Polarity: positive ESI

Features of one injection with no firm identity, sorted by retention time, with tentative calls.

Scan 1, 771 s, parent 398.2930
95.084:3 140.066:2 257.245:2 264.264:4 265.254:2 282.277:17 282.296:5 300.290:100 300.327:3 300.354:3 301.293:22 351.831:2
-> Best ion formula, uncertain: C22H40NO5+. (p = 0.69).
Fragment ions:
- 300.290 = C18H38NO2+ (C4H2O3 lost)
- 282.277 = C18H36NO+ (C4H4O4 lost)

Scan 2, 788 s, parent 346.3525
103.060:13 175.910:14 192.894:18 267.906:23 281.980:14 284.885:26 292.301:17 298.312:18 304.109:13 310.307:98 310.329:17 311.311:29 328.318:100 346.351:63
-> Losses from the precursor: 2 H2O to 310.329. Formula: undetermined. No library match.

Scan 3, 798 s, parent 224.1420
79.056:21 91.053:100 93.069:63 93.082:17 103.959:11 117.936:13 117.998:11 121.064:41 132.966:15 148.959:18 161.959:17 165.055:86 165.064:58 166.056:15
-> Tentative formulas, best first: C11H18N3O2+, score 0.25. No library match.

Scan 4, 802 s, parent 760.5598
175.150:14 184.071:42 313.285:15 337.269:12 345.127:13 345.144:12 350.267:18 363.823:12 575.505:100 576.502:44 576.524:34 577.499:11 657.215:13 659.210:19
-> Tentatively the lipid PS O-35:2 (C41H78NO9P, [M+H]+). This scan alone may not settle the call. (p = 0.58).
Fragment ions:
- 576.502 = C36H66NO4+ (C5H13O5P lost)
- 575.505 = C37H67O4+ (C4H12NO5P lost)
- 350.267 = C21H36NO3+
- 184.071 = C5H15NO4P+
- 175.150 = C13H19+

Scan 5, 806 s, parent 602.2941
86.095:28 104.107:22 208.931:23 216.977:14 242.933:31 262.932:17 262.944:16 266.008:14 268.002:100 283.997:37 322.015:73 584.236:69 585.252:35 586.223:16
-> Small ions: 104.107 C5H14NO+, 86.095 C5H12N+. Often a marker: 104.107 (choline); isomers are possible. Formula: undetermined. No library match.

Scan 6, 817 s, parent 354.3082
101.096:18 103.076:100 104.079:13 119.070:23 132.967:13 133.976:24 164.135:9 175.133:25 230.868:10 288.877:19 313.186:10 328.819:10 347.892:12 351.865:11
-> Small ions: 119.070 C5H11O3+. Formula: undetermined. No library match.

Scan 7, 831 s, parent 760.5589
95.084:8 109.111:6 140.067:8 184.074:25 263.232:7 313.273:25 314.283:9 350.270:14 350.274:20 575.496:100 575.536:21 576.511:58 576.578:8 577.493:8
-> Best ion formula, uncertain: C41H79NO9P+. This scan alone may not settle the call. (p = 0.77).
Fragment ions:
- 350.270 = C21H36NO3+
- 314.283 = C22H36N+
- 313.273 = C19H37O3+
- 95.084 = C7H11+

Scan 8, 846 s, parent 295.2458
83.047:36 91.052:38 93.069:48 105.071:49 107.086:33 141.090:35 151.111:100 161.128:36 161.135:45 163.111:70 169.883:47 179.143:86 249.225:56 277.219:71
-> Small ions: 107.086 C8H11+. Formula: undetermined. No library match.

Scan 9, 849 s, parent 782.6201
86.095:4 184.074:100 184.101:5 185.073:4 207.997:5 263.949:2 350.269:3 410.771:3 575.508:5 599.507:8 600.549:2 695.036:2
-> Best ion formula, uncertain: C45H85NO7P+. This scan alone may not settle the call. (p = 0.55).
Fragment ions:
- 599.507 = C39H67O4+ (C6H18NO3P lost)
- 575.508 = C37H67O4+
- 184.074 = C5H15NO4P+
- 86.095 = C5H12N+

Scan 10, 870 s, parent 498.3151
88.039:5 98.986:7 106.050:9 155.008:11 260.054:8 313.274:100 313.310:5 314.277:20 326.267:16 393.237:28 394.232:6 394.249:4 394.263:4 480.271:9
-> Small ions: 106.050 C3H8NO3+, 88.039 C3H6NO2+. Formula: undetermined. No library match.

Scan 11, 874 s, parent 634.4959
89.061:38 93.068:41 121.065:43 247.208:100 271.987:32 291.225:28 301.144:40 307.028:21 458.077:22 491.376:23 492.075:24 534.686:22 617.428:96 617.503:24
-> Small ions: 89.061 C4H9O2+. Often a marker: 89.061 (polyethylene glycol unit); isomers are possible. Formula: undetermined. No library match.

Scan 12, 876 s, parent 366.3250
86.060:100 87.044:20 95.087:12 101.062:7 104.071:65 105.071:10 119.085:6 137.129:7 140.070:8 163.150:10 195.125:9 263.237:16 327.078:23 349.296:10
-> Small ions: 163.150 C12H19+, 104.071 C4H10NO2+, 95.087 C7H11+, 87.044 C4H7O2+, 86.060 C4H8NO+. Formula: undetermined. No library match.

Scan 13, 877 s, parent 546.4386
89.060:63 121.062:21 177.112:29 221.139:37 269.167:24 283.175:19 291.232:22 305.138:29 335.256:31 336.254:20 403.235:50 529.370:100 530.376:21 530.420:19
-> Small ions: 89.060 C4H9O2+. Often a marker: 89.060 (polyethylene glycol unit); isomers are possible. Formula: undetermined. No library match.

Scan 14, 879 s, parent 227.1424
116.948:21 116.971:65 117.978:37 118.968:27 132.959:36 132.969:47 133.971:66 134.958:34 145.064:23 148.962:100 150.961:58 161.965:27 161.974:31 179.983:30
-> Formula: undetermined. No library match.

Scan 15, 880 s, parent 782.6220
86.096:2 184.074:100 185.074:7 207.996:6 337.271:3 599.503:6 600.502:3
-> Best ion formula, uncertain: C45H85NO7P+. This scan alone may not settle the call. (p = 0.66).
Fragment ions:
- 599.503 = C39H67O4+ (C6H18NO3P lost)
- 184.074 = C5H15NO4P+

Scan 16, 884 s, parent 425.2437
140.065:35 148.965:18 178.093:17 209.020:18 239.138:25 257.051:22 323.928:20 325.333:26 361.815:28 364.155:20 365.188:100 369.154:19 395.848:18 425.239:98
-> Formula: undetermined. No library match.

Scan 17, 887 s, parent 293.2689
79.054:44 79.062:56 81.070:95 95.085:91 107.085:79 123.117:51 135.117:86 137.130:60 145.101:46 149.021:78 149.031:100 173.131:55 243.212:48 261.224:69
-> Formula: undetermined. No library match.

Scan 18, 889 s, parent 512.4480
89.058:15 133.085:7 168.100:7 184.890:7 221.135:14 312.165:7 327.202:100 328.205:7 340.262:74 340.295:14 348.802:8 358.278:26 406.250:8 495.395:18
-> Best ion formula, uncertain: C34H58NO2+. This scan alone may not settle the call.

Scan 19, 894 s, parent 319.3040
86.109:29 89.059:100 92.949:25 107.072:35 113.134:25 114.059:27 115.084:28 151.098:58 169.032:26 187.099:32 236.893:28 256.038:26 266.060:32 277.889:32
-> Small ions: 113.134 C8H17+, 89.059 C4H9O2+. Often a marker: 89.059 (polyethylene glycol unit); isomers are possible. Formula: undetermined. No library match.

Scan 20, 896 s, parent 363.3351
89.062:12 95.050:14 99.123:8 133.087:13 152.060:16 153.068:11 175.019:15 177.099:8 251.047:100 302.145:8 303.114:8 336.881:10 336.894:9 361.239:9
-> Formula: undetermined. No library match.

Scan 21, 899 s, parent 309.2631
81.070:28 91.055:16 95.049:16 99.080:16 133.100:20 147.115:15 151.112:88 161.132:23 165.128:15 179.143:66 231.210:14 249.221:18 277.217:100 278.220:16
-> Small ions: 91.055 C7H7+. Often a marker: 91.055 (benzyl or tropylium); isomers are possible. Formula: undetermined. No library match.

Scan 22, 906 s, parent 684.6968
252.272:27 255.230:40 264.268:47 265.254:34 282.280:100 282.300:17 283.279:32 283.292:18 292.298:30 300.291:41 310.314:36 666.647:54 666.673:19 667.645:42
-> Tentative formulas, best first: C43H90NO4+, score 0.20. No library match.

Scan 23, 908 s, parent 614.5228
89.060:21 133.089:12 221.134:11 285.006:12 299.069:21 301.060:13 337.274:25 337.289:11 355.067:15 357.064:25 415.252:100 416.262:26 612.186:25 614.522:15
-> Small ions: 89.060 C4H9O2+. Often a marker: 89.060 (polyethylene glycol unit); isomers are possible. Formula: undetermined. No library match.

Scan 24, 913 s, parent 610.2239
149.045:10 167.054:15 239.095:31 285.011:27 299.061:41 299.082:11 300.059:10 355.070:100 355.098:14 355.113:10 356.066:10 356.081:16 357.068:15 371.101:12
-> Reads as siloxane background ion. (p = 0.95)

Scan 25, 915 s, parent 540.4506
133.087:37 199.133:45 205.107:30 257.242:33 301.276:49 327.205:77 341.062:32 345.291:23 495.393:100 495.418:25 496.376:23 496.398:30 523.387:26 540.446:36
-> Losses from the precursor: C2H7N to 495.393. Formula: undetermined. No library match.

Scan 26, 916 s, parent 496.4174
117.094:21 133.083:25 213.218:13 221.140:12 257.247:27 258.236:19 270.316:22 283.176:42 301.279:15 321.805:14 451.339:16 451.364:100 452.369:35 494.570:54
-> Formula: undetermined. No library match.

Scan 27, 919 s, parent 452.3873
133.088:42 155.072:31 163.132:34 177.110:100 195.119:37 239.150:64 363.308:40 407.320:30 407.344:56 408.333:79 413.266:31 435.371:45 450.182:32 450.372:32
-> Small ions: 163.132 C8H19O3+. Tentative formulas, best first: C26H50N3O3+, score 0.13. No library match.

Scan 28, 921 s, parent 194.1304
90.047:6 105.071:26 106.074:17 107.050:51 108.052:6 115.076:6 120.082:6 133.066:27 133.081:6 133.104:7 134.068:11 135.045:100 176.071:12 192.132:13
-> Ion formula C10H16N3O+; adduct and structure open. Some main peaks are unassigned, so the spectrum may be mixed.

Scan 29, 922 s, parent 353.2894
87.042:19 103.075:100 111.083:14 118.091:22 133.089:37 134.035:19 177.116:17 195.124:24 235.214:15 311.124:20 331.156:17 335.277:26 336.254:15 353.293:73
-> Losses from the precursor: H2O to 335.277. Formula: undetermined. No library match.
